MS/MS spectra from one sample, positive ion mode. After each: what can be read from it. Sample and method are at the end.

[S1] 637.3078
133.0875  0.04
147.1164  0.06 "C11H15+"
160.0893  0.04
227.0495  0.05
239.0460  0.10
337.0217  0.25
338.0298  0.09
470.1236  0.05
501.3736  0.05
525.1716  0.05 "C15H30N6NaO13+"
581.2377  0.21 "C19H38N6NaO13+ (loss of C4H8)"
582.2462  0.09
635.4039  0.05
637.3019  1.00 "precursor"
Interpretation: [M+Na]+ of C23H46N6O13; a weak lead is Neomycin, NCC1OC(OC2C(CO)OC(OC3C(O)C(N)CC(N)C3OC3OC(CN)C(O)C(O)C3N)C2O)C(N)C(O)C1O or something close to it. It comes off at 7.5 min.
Candidates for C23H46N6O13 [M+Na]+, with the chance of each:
- Neomycin, NCC1OC(OC2C(CO)OC(OC3C(O)C(N)CC(N)C3OC3OC(CN)C(O)C(O)C3N)C2O)C(N)C(O)C1O: 61%
- none of these: 39%

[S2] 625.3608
133.0882  0.13
149.1331  0.10 "C11H17+"
237.1624  0.09
327.2502  0.08
328.4094  0.09
363.7644  0.09
399.2881  0.09 "C21H44NaO3S+"
489.3149  0.09
545.4011  1.00 "C28H58NaO8+ (loss of SO3)"
546.4087  0.50
547.4049  0.16
548.4036  0.14
600.1428  0.09
623.3620  0.09
Interpretation: C28H58NaO11S+; most likely C28H58O11S as [M+Na]+. No structure assigned. This scan alone may not settle the call. It comes off at 7.5 min.
Candidates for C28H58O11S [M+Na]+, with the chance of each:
- CCCCCCCCCCCCCCOCCOCCOCCOCCOCCOCCOCCOS(=O)(=O)O: 36%
- none of these: 64%

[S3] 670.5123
95.0863  0.08 "C7H11+"
133.9774  0.08
134.0902  0.08
228.2113  0.07
265.1724  0.07
283.2617  0.56 "C18H35O2+"
284.2658  0.11
327.2879  0.12 "C20H39O3+"
368.9207  0.08
589.4269  1.00 "C32H61O9+ (loss of C2H11NO2)"
590.4329  0.38
591.4346  0.13
653.4863  0.23 "C34H69O11+ (loss of NH3)"
670.5093  0.67 "precursor"
Interpretation: [M+NH4]+ of C34H68O11; a weak lead is CCCCCCCCCCCCCCCC(=O)OCCOCCOCCOCCOCCOCCOCCOCCOCCO or something close to it. Class: Fatty Acyls. This scan alone may not settle the call. It comes off at 7.6 min.
Candidates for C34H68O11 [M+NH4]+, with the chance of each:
- CCCCCCCCCCCCCCCC(=O)OCCOCCOCCOCCOCCOCCOCCOCCOCCO: 63%
- none of these: 37%

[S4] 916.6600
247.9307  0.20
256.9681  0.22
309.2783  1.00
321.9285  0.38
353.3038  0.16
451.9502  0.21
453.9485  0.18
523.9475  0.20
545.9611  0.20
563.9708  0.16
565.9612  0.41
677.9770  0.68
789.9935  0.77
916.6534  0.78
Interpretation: Tentative composition C50H95NO11P+. This ion alone may not settle the call. Some main peaks are unassigned, so the spectrum may be mixed. It comes off at 7.6 min.

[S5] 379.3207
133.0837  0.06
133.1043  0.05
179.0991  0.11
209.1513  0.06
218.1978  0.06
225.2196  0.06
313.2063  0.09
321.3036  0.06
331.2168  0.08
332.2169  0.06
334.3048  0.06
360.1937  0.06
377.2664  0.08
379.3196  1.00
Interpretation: Tentative composition C22H44NaO3+. This ion alone may not settle the call. It comes off at 7.6 min.

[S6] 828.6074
173.1550  0.32
231.1969  0.23
309.2793  0.86 "C20H37O2+"
310.2826  0.28
311.2903  0.08 "C20H39O2+"
333.2474  0.09
353.3089  0.10
811.5875  0.18
812.5818  0.08
824.4715  0.08
824.5781  0.11
825.4413  0.08
825.5485  0.09
828.6034  1.00 "precursor"
Interpretation: Tentative composition C42H86NO14+. This scan alone may not settle the call. It comes off at 7.6 min.

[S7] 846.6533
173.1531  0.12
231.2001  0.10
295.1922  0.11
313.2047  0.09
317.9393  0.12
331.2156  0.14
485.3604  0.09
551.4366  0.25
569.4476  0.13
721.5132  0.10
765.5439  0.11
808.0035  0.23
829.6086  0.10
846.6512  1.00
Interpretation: Tentative composition C43H92NO14+. This scan alone may not settle the call. It comes off at 7.6 min.

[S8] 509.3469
109.1019  0.05 "C8H13+"
125.1321  0.05 "C9H17+"
135.1166  0.06 "C10H15+"
229.1964  0.03 "C17H25+"
239.2373  0.29 "C16H31O+"
257.2472  0.25 "C16H33O2+"
275.2613  0.06
283.1735  0.04 "C12H27O7+"
341.3576  0.03
347.2194  0.05 "C19H32NaO4+"
427.3340  0.03 "C23H48NaO5+ (loss of C4H2O2)"
493.4056  0.04
507.3290  0.04
509.3456  1.00 "precursor"
Interpretation: Tentative composition C27H50NaO7+. It comes off at 7.6 min.

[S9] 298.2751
103.0750  0.07 "C5H11O2+"
109.1015  0.10 "C8H13+"
123.1165  0.05 "C9H15+"
165.1657  0.04
173.1525  0.04
219.2083  0.03
221.2215  0.04
237.2246  0.03
239.2363  0.14 "C16H31O+ (loss of C2H5NO)"
240.2436  0.03
257.2479  1.00 "C16H33O2+ (loss of C2H3N)"
258.2504  0.34
275.2583  0.18
276.2604  0.04
Interpretation: Tentative composition C18H36NO2+. This scan alone may not settle the call. It comes off at 7.6 min.

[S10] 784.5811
95.0858  0.11 "C7H11+"
133.0839  0.06 "C6H13O3+"
147.1261  0.06
221.1401  0.06
261.1505  0.05
309.2781  0.74 "C20H37O2+"
310.2816  0.21
336.3036  0.06
353.2825  0.05 "C25H37O+"
767.0343  0.06
767.5523  0.17 "C40H79O13+ (loss of NH3)"
768.5543  0.10
771.3794  0.06
784.5781  1.00 "precursor"
Interpretation: C40H82NO13+; most likely C40H78O13 as [M+NH4]+. No structure assigned. This scan alone may not settle the call. It comes off at 7.6 min.
Candidates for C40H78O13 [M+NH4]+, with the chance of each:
- CCCCCCCCC=CCCCCCCCC(=O)OCCOCCOCCOCCOCCOCCOCCOCCOCCOCCOCCO (in silico): 15%
- none of these: 85%

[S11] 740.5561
123.1175  0.11 "C9H15+"
133.0860  0.14 "C6H13O3+"
153.0716  0.09
173.1537  0.14 "C10H21O2+"
248.2440  0.09
250.0925  0.09 "C9H16NO7+"
309.2783  0.75 "C20H37O2+"
310.2822  0.27
311.2844  0.15
382.1917  0.12
407.3455  0.10
552.3034  0.12
723.5247  0.35 "C38H75O12+ (loss of NH3)"
740.5544  1.00 "precursor"
Interpretation: C38H78NO12+; most likely C38H74O12 as [M+NH4]+. No structure assigned. This scan alone may not settle the call. It comes off at 7.7 min.
Candidates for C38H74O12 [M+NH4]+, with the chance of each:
- CCCCCCCCC=CCCCCCCCC(=O)OCCOCCOCCOCCOCCOCCOCCOCCOCCOCCO (in silico): 16%
- none of these: 84%

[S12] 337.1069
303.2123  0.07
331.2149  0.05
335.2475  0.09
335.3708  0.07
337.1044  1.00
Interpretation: Tentative composition C20H17O5+. It comes off at 7.7 min.

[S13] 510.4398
97.1035  0.08
105.0717  0.16
133.0895  0.21
161.0592  0.08
177.1106  0.22
191.1055  0.08 "C12H15O2+"
283.1746  0.25 "C12H27O7+"
299.2987  0.16
371.2526  0.09
467.8024  0.13
493.4088  1.00 "C27H57O7+ (loss of NH3)"
494.4097  0.40
495.4093  0.10
510.4375  0.25 "precursor"
Interpretation: Tentative composition C27H60NO7+. This scan alone may not settle the call. It comes off at 7.7 min.

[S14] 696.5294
91.0548  0.07 "C7H7+"
109.1040  0.09
121.1003  0.08 "C9H13+"
126.1422  0.08
149.1353  0.08
165.0858  0.08
165.1301  0.08
229.1482  0.08
309.2765  1.00 "C20H37O2+"
310.2880  0.11
311.3008  0.08
679.4947  0.11 "C36H71O11+ (loss of NH3)"
680.4951  0.09 "C35H70NO11+ (loss of CH4)"
696.5292  0.79 "precursor"
Interpretation: C36H74NO11+; most likely C36H70O11 as [M+NH4]+. No structure assigned. This scan alone may not settle the call. It comes off at 7.7 min.
Candidates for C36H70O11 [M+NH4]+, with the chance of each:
- CCCCCCCCC=CCCCCCCCC(=O)OCCOCCOCCOCCOCCOCCOCCOCCOCCO: 47%
- none of these: 53%

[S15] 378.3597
133.0852  0.34
141.1600  0.10
145.1002  0.08
151.0970  1.00 "C6H15O4+"
154.9616  0.08
211.2402  0.10
253.0757  0.07
299.2912  0.13 "C19H39O2+ (loss of C2H9NO2)"
322.3130  0.07
339.1815  0.14
357.1918  0.26
361.3310  0.54 "C21H45O4+ (loss of NH3)"
362.2872  0.08
362.3385  0.14
Interpretation: C21H48NO4+; most likely C21H44O4 as [M+NH4]+. No structure assigned. This scan alone may not settle the call. It comes off at 7.7 min.
Candidates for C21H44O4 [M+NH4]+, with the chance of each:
- 2-[2-(2-pentadecoxyethoxy)ethoxy]ethanol, CCCCCCCCCCCCCCCOCCOCCOCCO: 19%
- CC(C)CCCCCCCCCCCCOCCOCCOCCO (in silico): 3%
- none of these: 78%

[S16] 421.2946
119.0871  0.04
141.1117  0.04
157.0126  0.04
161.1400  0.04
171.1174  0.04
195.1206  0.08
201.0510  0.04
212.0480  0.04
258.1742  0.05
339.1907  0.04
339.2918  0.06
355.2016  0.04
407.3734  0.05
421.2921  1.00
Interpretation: Tentative composition C23H42NaO5+. This ion alone may not settle the call. It comes off at 7.7 min.

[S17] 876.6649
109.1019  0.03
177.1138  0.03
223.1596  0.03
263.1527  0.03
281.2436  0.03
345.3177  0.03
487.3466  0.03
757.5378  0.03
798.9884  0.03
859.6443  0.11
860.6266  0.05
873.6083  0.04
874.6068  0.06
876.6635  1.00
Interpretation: The ion is C44H94NO15+. This scan alone may not settle the call. It comes off at 7.8 min.

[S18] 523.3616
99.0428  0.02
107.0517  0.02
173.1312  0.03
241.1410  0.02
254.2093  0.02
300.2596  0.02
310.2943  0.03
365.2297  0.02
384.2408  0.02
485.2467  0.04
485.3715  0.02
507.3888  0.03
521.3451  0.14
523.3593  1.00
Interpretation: The ion is C28H52NaO7+. This ion alone may not settle the call. It comes off at 7.8 min.

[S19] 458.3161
135.1165  0.13 "C10H15+"
151.0963  0.28 "C6H15O4+"
155.1694  0.08
174.1380  0.08
185.1383  0.10
231.2007  0.12
261.1824  0.08
361.3304  1.00 "C21H45O4+ (loss of H3NO3S)"
362.3318  0.19
363.3266  0.11
378.3405  0.10
425.3767  0.08
455.3715  0.09
456.3815  0.15
Interpretation: [M+NH4]+ of C21H44O7S; a weak lead is 2-[2-(2-pentadecoxyethoxy)ethoxy]ethyl hydrogen sulfate, CCCCCCCCCCCCCCCOCCOCCOCCOS(=O)(=O)O or something close to it. Class: Organic sulfuric acids and derivatives. This scan alone may not settle the call. It comes off at 7.9 min.
Candidates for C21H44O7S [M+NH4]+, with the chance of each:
- 2-[2-(2-pentadecoxyethoxy)ethoxy]ethyl hydrogen sulfate, CCCCCCCCCCCCCCCOCCOCCOCCOS(=O)(=O)O: 56%
- none of these: 44%

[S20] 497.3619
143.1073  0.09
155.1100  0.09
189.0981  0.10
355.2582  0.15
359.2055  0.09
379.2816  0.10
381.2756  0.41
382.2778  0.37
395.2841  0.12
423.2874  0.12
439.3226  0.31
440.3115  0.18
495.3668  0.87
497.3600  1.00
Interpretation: Tentative composition C30H50NaO4+. This ion alone may not settle the call. It comes off at 7.9 min.

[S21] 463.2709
98.0638  0.11
115.0111  0.11
115.1122  0.18 "C7H15O+"
159.1423  0.09
162.1459  0.10
173.1557  0.18
214.1637  0.10
215.1337  0.10
221.1828  0.11
231.1958  0.13 "C13H27O3+"
341.3132  0.08
383.3124  1.00 "C21H44NaO4+ (loss of SO3)"
384.3165  0.31
397.3911  0.09
Interpretation: Tentative composition C21H44NaO7S+. It comes off at 7.9 min.
Candidates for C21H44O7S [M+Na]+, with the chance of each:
- 2-[2-(2-pentadecoxyethoxy)ethoxy]ethyl hydrogen sulfate, CCCCCCCCCCCCCCCOCCOCCOCCOS(=O)(=O)O: 46%
- none of these: 54%

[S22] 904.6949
115.1120  0.03 "C7H15O+"
117.0905  0.02 "C6H13O2+"
139.0785  0.02
173.1542  0.13 "C10H21O2+"
174.1591  0.03
231.1958  0.05 "C13H27O3+"
232.1959  0.04
233.1720  0.03 "C12H25O4+"
249.2102  0.03
289.2342  0.03 "C16H33O4+"
347.2747  0.02
887.6591  0.05 "C46H95O15+ (loss of NH3)"
902.6809  0.07
904.6917  1.00 "precursor"
Interpretation: Tentative composition C46H98NO15+. This ion alone may not settle the call. It comes off at 7.9 min.

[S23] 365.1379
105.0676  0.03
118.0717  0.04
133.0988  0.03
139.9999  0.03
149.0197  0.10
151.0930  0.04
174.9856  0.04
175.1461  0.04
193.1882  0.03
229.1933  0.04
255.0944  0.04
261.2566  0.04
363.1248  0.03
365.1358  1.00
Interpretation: The ion is C20H22NaO5+. This ion alone may not settle the call. It comes off at 7.9 min.

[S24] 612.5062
133.0862  0.12
141.1126  0.04
177.1116  0.07
221.1377  0.04
283.2621  0.04 "C18H35O2+"
313.3123  0.09
357.3367  0.06
371.2272  0.07 "C16H35O9+"
507.4327  0.04
595.4771  0.43 "C32H67O9+ (loss of NH3)"
596.0834  0.04
596.4810  0.18
597.4778  0.04
612.5031  1.00 "precursor"
Interpretation: C32H70NO9+; most likely C32H66O9 as [M+NH4]+. No structure assigned. It comes off at 8.0 min.
Candidates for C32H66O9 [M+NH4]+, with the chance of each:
- CCCCCCCCCCCCCCCCOCCOCCOCCOCCOCCOCCOCCOCCO: 52%
- none of these: 48%

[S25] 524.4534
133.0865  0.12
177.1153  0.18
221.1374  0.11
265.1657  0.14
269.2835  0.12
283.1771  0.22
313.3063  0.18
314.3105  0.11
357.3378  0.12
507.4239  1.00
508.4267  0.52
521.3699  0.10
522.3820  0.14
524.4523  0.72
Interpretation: The ion is C28H62NO7+. This scan alone may not settle the call. It comes off at 8.0 min.

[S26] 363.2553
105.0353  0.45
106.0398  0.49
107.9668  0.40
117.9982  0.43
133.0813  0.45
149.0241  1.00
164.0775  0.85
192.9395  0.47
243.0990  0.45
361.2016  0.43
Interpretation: Tentative composition C22H35O4+. This scan alone may not settle the call. Some main peaks are unassigned, so the spectrum may be mixed. It comes off at 8.0 min.

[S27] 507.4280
133.0866  0.22
152.1185  0.05
177.1094  0.13
194.1814  0.05
230.1392  0.05
283.1763  0.14 "C12H27O7+"
284.1789  0.07
313.3052  0.07 "C20H41O2+"
405.3579  0.07 "C23H49O5+"
427.3386  1.00 "C25H47O5+ (loss of C3H12O2)"
428.3404  0.22
429.3440  0.05
505.3485  0.05
507.4311  0.18
Interpretation: Tentative composition C28H59O7+. This ion alone may not settle the call. It comes off at 8.0 min.

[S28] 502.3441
121.1024  0.09 "C9H13+"
133.0836  0.08 "C6H13O3+"
158.9993  0.08
195.1260  0.13
327.2516  0.08
357.2676  0.08
405.3568  1.00 "C23H49O5+ (loss of H3NO3S)"
406.3642  0.39
422.3856  0.13
423.1694  0.09
467.3443  0.09
495.1725  0.08
499.3703  0.10
500.3740  0.11
Interpretation: [M+NH4]+ of C23H48O8S; a weak lead is CCCCCCCCCCCCCCCOCCOCCOCCOCCOS(=O)(=O)O or something close to it. This scan alone may not settle the call. It comes off at 8.0 min.
Candidates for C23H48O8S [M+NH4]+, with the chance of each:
- CCCCCCCCCCCCCCCOCCOCCOCCOCCOS(=O)(=O)O: 58%
- none of these: 42%

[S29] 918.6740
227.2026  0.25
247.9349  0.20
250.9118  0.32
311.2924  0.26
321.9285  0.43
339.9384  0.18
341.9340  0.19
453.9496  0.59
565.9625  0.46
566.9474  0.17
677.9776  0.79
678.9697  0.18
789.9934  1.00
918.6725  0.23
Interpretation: Tentative composition C46H96NO16+. This scan alone may not settle the call. Some main peaks are unassigned, so the spectrum may be mixed. It comes off at 8.0 min.

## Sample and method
Organism: Homo sapiens
Acquired on: maXis
Material: skin swab
Project: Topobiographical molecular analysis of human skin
